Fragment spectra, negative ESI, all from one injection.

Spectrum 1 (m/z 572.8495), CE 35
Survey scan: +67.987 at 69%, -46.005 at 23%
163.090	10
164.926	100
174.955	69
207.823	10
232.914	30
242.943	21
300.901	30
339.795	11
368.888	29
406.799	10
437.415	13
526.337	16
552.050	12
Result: Reads as inorganic or metal-containing ion. It comes off at 11.8 min.

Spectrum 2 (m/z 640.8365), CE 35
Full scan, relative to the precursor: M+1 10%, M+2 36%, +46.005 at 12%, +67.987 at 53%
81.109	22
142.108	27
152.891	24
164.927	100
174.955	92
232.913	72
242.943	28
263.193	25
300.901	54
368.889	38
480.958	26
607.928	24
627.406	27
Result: Reads as inorganic or metal-containing ion. It comes off at 11.8 min.

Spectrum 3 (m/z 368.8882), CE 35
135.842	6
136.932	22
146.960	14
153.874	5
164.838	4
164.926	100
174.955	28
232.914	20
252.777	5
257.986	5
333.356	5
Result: Reads as inorganic or metal-containing ion. The spectrum may be mixed. It comes off at 11.8 min.

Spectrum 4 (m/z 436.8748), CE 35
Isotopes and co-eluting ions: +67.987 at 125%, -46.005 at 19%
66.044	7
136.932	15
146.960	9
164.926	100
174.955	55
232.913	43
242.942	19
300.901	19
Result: Reads as inorganic or metal-containing ion. It comes off at 11.8 min.

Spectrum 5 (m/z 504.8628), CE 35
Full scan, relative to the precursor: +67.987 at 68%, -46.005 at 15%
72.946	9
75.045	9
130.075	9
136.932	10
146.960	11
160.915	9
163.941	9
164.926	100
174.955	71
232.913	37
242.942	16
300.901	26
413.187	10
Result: Reads as inorganic or metal-containing ion. It comes off at 11.8 min.

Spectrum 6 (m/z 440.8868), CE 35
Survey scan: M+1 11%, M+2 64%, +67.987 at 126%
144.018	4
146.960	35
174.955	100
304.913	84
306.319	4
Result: Reads as inorganic or metal-containing ion. A better scan would help confirm this. It comes off at 11.9 min.

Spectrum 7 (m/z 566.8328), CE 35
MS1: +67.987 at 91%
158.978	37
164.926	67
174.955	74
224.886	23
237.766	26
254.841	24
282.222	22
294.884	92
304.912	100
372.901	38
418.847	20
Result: Reads as inorganic or metal-containing ion. It comes off at 11.9 min.

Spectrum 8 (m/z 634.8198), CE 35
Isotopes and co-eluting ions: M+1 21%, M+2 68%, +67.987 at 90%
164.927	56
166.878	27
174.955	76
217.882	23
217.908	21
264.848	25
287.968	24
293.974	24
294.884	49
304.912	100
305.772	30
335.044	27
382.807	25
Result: Reads as inorganic or metal-containing ion. It comes off at 11.9 min.

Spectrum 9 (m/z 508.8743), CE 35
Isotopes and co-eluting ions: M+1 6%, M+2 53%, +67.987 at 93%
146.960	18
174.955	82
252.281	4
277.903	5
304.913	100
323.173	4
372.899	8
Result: Reads as inorganic or metal-containing ion. It comes off at 11.9 min.

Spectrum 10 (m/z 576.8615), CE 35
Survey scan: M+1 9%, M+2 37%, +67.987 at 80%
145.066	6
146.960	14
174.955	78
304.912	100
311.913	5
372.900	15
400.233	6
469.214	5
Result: Reads as inorganic or metal-containing ion. It comes off at 11.9 min.

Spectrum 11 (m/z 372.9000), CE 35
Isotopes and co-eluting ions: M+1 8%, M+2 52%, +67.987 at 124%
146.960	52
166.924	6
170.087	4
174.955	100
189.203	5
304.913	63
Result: Reads as inorganic or metal-containing ion. It comes off at 11.9 min.

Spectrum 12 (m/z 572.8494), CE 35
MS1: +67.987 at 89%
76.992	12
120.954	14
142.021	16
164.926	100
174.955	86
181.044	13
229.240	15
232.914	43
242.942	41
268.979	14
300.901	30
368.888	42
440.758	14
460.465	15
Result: Reads as inorganic or metal-containing ion. It comes off at 11.9 min.

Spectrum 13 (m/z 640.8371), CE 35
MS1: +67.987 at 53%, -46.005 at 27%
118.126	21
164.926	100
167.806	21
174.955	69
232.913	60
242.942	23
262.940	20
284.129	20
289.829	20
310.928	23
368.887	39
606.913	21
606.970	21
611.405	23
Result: Reads as inorganic or metal-containing ion. It comes off at 11.9 min.

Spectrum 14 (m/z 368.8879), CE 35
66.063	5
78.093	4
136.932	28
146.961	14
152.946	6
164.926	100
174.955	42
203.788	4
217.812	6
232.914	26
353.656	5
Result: Reads as inorganic or metal-containing ion. The spectrum may be mixed. It comes off at 11.9 min.

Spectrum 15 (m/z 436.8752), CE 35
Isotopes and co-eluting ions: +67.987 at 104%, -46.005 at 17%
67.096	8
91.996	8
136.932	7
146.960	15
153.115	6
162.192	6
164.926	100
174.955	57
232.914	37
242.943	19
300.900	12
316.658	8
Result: Reads as inorganic or metal-containing ion. It comes off at 11.9 min.

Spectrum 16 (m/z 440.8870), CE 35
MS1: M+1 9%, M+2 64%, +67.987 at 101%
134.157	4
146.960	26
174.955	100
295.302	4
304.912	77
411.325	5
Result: Reads as inorganic or metal-containing ion. A better scan would help confirm this. It comes off at 11.9 min.

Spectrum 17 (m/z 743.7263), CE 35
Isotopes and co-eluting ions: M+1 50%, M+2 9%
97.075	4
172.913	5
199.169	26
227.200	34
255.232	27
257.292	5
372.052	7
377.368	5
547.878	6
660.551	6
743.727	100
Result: Ranked ion formulas (unconfirmed): C45H95N2O5-, score 0.40. It comes off at 11.9 min.

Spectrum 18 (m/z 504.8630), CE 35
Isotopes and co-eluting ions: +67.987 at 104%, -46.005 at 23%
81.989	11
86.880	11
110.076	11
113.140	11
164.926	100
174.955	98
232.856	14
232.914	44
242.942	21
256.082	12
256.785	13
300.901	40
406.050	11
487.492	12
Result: Reads as inorganic or metal-containing ion. It comes off at 11.9 min.

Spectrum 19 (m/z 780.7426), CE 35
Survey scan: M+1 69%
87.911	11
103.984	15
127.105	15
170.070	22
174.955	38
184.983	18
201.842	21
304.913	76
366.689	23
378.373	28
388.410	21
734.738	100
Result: Ion formula probably C49H98NO5-. Much of the strong signal is not assigned to this ion. It comes off at 11.9 min.

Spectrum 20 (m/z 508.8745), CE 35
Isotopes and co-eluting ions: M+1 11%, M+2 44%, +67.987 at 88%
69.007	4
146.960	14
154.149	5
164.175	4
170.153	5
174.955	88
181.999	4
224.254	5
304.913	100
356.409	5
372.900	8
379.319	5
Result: Reads as inorganic or metal-containing ion. It comes off at 11.9 min.

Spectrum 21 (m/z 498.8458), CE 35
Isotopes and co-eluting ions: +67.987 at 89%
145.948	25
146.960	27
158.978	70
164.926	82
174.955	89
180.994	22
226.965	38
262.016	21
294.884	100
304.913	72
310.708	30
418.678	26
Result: Reads as inorganic or metal-containing ion. It comes off at 11.9 min.

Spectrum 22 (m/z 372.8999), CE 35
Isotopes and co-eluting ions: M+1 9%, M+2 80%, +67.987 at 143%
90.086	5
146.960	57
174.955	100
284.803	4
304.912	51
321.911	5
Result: Reads as inorganic or metal-containing ion. It comes off at 11.9 min.

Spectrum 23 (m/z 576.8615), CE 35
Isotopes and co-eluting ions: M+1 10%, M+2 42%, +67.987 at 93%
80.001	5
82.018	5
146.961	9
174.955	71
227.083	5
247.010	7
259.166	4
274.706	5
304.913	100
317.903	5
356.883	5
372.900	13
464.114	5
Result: Reads as inorganic or metal-containing ion. It comes off at 11.9 min.

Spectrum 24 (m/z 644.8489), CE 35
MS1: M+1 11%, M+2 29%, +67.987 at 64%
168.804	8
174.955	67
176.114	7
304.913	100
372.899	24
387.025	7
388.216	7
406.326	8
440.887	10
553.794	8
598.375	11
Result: Reads as inorganic or metal-containing ion. It comes off at 11.9 min.

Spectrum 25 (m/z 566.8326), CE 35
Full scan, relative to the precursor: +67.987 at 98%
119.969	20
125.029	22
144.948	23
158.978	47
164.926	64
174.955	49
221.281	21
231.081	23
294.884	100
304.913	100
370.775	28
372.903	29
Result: Reads as inorganic or metal-containing ion. It comes off at 11.9 min.

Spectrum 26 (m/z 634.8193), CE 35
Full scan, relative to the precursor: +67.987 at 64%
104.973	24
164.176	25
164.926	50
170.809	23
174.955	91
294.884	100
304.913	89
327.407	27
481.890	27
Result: Reads as inorganic or metal-containing ion. It comes off at 11.9 min.

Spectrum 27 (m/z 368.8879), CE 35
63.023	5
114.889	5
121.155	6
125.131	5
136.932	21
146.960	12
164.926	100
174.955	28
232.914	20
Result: Reads as inorganic or metal-containing ion. The spectrum may be mixed. It comes off at 11.9 min.

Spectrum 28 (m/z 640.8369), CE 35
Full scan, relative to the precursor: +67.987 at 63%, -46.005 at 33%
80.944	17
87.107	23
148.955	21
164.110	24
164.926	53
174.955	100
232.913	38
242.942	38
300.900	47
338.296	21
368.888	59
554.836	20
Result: Reads as inorganic or metal-containing ion. It comes off at 11.9 min.

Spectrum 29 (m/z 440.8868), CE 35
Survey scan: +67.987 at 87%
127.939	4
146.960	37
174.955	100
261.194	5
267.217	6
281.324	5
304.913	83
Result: Reads as inorganic or metal-containing ion. A better scan would help confirm this. It comes off at 11.9 min.

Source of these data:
Species: Homo sapiens
Acquired on: Obitrap ID-X Tribrid
Study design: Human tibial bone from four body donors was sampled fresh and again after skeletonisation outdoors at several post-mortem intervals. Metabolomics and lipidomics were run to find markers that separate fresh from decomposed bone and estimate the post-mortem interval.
Material: tibial bone
Method: HILIC, negative ESI, metabolomics
Decomposition stage: Skeletonised
Time: 834 days post-mortem
Clinical group: deceased body donor
Dataset: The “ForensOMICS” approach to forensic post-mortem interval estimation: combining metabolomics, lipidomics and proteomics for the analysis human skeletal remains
